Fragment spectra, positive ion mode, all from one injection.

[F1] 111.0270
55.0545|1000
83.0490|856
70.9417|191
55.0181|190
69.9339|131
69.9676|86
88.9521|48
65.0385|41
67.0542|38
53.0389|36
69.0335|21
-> Formula: undetermined. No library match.

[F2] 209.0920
144.9609|1000
103.0388|444 (C4H7O3+)
87.0440|382 (C4H7O2+)
94.0650|351 (C6H8N+)
116.9659|229
89.0596|176 (C4H9O2+)
167.9767|175
146.0598|158 (C9H8NO+)
143.9647|156
192.0652|146 (C10H10NO3+)
136.0755|141 (C8H10NO+)
194.1172|119
59.0492|102 (C3H7O+)
174.0544|96 (C10H8NO2+)
126.9503|88
142.9654|86
150.0539|81
103.0751|78
-> Likely formula C10H12N2O3 ([M+H]+, ion C10H13N2O3+). Estimated probability 0.89.
Possible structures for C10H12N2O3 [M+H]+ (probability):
- Kynurenine, Nc1ccccc1C(=O)CC(N)C(=O)O 26%
- Formyl-5-hydroxykynurenamine, NCCC(=O)c1cc(O)ccc1NC=O 3%
- something else 71%

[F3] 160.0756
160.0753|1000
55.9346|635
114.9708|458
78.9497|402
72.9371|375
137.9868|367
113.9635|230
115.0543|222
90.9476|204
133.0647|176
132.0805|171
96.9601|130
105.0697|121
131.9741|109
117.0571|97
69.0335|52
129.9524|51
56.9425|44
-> Best ion formula, uncertain: C10H10NO+. Much of the strong signal is not assigned to this ion.

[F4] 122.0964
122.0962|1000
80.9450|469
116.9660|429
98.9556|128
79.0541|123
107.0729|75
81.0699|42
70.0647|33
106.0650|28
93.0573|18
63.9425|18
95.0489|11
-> Likely formula C8H11N ([M+H]+, ion C8H12N+).

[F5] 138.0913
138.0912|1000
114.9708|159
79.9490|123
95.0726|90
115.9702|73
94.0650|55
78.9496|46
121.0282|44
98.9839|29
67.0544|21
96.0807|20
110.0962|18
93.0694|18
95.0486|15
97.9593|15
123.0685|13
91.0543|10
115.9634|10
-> Composition C8H12NO+; not identified further.

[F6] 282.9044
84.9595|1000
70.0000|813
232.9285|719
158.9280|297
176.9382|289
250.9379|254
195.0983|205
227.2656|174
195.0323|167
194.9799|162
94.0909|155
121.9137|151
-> Reads as inorganic or metal-containing ion. Estimated probability 0.65.

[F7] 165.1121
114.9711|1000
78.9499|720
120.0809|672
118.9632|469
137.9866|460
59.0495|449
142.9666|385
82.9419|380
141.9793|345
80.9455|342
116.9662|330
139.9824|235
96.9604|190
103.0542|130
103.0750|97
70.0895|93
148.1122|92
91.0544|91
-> Low-mass fragments fit 120.0809 C8H10N+, 59.0495 C3H7O+. Commonly read as 120.0809 (phenylalanine immonium), though other structures fit. Formula: undetermined. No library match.

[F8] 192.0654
146.0598|1000 (C9H8NO+)
175.9164|415
116.9660|334
80.9450|281
119.9265|270
94.0649|251 (C6H8N+)
132.0441|217 (C8H6NO+)
104.0491|204 (C7H6N+)
174.0545|192 (C10H8NO2+)
149.9372|143
121.9419|128
168.9774|127
150.0545|121 (C8H8NO2+)
99.0074|106 (C4H3O3+)
140.9821|98
141.9784|96
91.0541|88 (C7H7+)
118.0650|81 (C8H8N+)
-> Likely formula C10H9NO3 ([M+H]+, ion C10H10NO3+). Estimated probability 0.81.
Possible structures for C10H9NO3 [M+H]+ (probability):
- (2-oxo-2,3-dihydro-1H-indol-3-yl)acetic acid, O=C(O)CC1C(O)=Nc2ccccc21 24%
- 2-oxo-1,2,3,4-tetrahydroquinoline-4-carboxylic acid, O=C(O)C1CC(O)=Nc2ccccc21 4%
- something else 72%
